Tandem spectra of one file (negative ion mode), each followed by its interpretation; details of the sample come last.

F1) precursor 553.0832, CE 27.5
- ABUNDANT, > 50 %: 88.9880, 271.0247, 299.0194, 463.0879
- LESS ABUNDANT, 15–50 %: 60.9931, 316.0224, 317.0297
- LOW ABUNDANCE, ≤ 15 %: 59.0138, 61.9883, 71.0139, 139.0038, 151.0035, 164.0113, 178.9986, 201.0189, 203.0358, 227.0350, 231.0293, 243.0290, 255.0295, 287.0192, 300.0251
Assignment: Best ion formula, uncertain: C23H21O16-.

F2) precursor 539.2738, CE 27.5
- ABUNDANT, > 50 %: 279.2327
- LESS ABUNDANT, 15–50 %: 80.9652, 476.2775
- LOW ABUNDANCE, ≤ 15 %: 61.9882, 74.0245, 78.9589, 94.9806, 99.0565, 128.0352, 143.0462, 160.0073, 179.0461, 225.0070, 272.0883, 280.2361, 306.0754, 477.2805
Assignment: Small ions: 143.0462 C5H7N2O3-, 128.0352 C5H6NO3-.

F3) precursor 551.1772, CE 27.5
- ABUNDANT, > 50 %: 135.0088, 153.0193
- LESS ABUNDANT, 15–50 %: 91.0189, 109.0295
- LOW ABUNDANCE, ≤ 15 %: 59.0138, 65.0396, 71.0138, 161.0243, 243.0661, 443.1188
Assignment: Peaks explained: 443.1188 C19H23O12-, 153.0193 C7H5O4-, 109.0295 C6H5O2-, 59.0138 C2H3O2-. C26H31O13-; most likely C26H32O13 as [M-H]-. No structure assigned.
Possible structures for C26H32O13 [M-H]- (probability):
  benzyl 2-neohesperidosyloxy-6-hydroxybenzoate, CC1OC(OC2C(Oc3cccc(O)c3C(=O)OCc3ccccc3)OC(CO)C(O)C2O)C(O)C(O)C1O (0.24)
  none of these (0.76)

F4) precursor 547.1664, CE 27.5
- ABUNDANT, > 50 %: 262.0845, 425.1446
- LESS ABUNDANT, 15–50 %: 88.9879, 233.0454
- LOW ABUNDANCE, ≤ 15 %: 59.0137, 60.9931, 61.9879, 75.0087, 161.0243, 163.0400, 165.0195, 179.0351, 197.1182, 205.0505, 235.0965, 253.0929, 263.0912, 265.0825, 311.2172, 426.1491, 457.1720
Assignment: Main product ions: 425.1446 C20H25O10-, 233.0454 C12H9O5-, 88.9879 C2HO4-. Best ion formula, uncertain: C23H31O15-.

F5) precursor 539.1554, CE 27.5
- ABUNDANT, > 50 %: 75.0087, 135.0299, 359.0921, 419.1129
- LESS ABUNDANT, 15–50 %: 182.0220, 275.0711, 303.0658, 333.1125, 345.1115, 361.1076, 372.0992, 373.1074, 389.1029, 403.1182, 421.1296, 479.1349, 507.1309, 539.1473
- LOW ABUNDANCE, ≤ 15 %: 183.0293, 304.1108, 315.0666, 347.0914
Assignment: Neutral losses: CH4O to 507.1309, C2H4O2 to 479.1349, C6H12O6 to 359.0921. Peaks explained: 359.0921 C22H15O5-, 135.0299 C4H7O5-, 75.0087 C2H3O3-. Best ion formula, uncertain: C28H27O11-.

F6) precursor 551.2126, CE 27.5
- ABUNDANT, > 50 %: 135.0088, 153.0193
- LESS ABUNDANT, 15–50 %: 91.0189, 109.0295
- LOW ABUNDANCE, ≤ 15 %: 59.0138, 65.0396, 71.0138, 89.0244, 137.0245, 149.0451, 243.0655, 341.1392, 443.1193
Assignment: Fragment formulas: 341.1392 C20H21O5-, 153.0193 C7H5O4-, 109.0295 C6H5O2-, 89.0244 C3H5O3-, 71.0138 C3H3O2-, 59.0138 C2H3O2-. Best ion formula, uncertain: C27H35O12-.

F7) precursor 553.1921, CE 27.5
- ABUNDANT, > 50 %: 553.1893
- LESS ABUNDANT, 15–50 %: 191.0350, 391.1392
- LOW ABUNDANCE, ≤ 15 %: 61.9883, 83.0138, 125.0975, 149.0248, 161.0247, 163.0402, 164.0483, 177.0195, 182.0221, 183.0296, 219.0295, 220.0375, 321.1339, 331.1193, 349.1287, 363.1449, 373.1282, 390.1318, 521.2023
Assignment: Neutral losses: C6H10O5 to 391.1392, C6H12O6 to 373.1282. Small ions: 125.0975 C8H13O-, 83.0138 C4H3O2-. Candidate ion formulas, none certain: C20H34N4O12P- (score 0.10, explains 100%).

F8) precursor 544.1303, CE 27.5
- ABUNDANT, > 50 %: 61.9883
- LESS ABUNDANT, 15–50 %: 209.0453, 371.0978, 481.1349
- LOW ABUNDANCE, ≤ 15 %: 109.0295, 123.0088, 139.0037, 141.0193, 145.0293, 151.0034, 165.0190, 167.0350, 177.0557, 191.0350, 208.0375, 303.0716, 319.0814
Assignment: Candidate ion formulas, none certain: C22H26NO15- (score 0.85, explains 97%). If C22H26NO15-: assigned ions: 371.0978 C16H19O10-, 303.0716 C12H15O9-, 209.0453 C10H9O5-, 141.0193 C6H5O4-.

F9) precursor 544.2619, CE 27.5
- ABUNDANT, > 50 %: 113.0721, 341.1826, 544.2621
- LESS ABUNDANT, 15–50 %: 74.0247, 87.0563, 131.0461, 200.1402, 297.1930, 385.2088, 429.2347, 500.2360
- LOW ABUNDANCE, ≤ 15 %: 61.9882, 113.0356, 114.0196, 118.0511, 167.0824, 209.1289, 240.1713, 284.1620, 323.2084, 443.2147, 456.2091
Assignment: Neutral losses: C8H13NO5 to 341.1826. Small ions: 113.0721 C5H9N2O-, 87.0563 C3H7N2O-, 74.0247 C2H4NO2-. Commonly read as 74.0247 (glycinate), though other structures fit. Candidate ion formulas, none certain: C23H38N5O10- (score 0.08, explains 100%).

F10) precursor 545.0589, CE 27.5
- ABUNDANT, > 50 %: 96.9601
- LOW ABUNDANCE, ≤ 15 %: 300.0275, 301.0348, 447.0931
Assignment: Likely inorganic or metal-containing ion.

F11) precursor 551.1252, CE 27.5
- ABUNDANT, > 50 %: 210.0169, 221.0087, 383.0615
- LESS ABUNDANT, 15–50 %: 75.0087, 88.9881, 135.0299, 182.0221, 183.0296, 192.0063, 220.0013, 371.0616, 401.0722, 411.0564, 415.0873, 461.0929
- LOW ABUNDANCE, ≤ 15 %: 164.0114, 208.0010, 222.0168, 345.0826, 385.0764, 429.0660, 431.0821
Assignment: Neutral losses: C6H12O6 to 371.0616. Main product ions: 461.0929 C18H21O14-, 401.0722 C16H17O12-, 383.0615 C16H15O11-, 135.0299 C4H7O5-. Best ion formula, uncertain: C21H27O17-.

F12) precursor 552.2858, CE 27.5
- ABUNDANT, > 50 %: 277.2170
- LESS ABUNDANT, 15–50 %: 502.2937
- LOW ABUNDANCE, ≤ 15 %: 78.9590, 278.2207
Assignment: Tentatively the lipid LPC 18:3 (C26H48NO7P, [M+Cl]-).

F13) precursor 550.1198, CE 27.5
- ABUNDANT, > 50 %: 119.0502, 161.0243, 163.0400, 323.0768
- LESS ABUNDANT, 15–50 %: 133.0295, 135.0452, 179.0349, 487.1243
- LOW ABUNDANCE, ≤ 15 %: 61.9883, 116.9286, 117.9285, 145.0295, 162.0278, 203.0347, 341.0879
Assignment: Candidate ion formulas, none certain: C24H24NO14- (score 0.85, explains 87%). If C24H24NO14-: fragments: 161.0243 C9H5O3-, 119.0502 C8H7O-.

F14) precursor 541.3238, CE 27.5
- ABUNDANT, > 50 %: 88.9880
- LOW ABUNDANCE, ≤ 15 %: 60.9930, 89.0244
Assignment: Candidate ion formulas, none certain: C25H49O12- (score 0.85, explains 94%); C26H45N4O8- (score 0.11, explains 100%). If C25H49O12-: main product ions: 88.9880 C2HO4-, 60.9930 CHO3-.

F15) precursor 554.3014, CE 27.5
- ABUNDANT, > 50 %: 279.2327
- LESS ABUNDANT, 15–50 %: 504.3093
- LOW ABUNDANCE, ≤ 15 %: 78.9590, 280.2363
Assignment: Probably LPC 18:2, C26H50NO7P, as [M+Cl]-.

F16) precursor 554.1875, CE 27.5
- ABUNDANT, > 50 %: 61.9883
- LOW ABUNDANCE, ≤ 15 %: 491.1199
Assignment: Unassigned.

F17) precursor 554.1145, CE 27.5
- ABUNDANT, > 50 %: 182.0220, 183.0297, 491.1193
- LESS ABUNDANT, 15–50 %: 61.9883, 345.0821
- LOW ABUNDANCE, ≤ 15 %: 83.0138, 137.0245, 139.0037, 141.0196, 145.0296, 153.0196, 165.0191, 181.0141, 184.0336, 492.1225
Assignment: Candidate ion formulas, none certain: C23H24NO15- (score 0.86, explains 94%). If C23H24NO15-: peaks explained: 345.0821 C14H17O10-, 183.0297 C8H7O5-, 181.0141 C8H5O5-, 165.0191 C8H5O4-, 153.0196 C7H5O4-, 137.0245 C7H5O3-.

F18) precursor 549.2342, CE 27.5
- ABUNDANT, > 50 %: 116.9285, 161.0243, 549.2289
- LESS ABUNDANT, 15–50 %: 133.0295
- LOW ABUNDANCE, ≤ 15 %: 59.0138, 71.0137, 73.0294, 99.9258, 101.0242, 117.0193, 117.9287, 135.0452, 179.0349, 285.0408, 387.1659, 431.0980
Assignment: Small ions: 73.0294 C3H5O2-, 59.0138 C2H3O2-.

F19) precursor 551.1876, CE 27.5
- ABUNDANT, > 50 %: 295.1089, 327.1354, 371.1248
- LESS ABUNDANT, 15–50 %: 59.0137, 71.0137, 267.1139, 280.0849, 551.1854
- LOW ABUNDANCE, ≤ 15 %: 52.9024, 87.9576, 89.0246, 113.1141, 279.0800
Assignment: Neutral losses: C6H12O6 to 371.1248. Candidate ion formulas, none certain: C17H35N4O14S- (score 0.57, explains 85%); C25H31N2O12- (score 0.28, explains 80%). If C17H35N4O14S-: peaks explained: 371.1248 C11H23N4O8S-, 327.1354 C10H23N4O6S-.

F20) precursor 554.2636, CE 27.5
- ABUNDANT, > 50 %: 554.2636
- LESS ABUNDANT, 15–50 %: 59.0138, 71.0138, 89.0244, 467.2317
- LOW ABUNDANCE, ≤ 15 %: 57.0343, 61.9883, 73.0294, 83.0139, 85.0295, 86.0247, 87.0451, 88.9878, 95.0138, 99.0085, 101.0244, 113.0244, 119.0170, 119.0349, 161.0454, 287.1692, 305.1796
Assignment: Small ions: 89.0244 C3H5O3-, 71.0138 C3H3O2-, 59.0138 C2H3O2-. Commonly read as 89.0244 (lactate), though other structures fit. Candidate ion formulas, none certain: C24H44NO11S- (score 0.21, explains 100%).

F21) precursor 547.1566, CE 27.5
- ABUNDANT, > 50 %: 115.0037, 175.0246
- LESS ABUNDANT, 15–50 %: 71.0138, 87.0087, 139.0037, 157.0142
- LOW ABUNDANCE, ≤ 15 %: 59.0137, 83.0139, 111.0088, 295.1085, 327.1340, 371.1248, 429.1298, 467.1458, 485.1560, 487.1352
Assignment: Neutral losses: C6H8O6 to 371.1248. Fragment formulas: 175.0246 C6H7O6-, 157.0142 C6H5O5-, 115.0037 C4H3O4-, 87.0087 C3H3O3-, 71.0138 C3H3O2-, 59.0137 C2H3O2-. Best ion formula, uncertain: C25H27N2O12-.

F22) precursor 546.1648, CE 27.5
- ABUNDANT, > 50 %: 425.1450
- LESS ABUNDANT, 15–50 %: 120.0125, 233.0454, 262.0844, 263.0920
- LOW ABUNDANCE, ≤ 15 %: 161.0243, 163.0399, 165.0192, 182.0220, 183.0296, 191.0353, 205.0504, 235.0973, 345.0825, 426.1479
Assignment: Candidate ion formulas, none certain: C23H32NO12S- (score 0.89, explains 96%). The first would be C23H33NO12S as [M-H]-.

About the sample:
Organism listed for the study: Pleuropterus multiflorus
MS platform: Q Exactive
Data set: Reference metabolome of Pleuropterus multiflorus, several tissues, redundant spectra removed
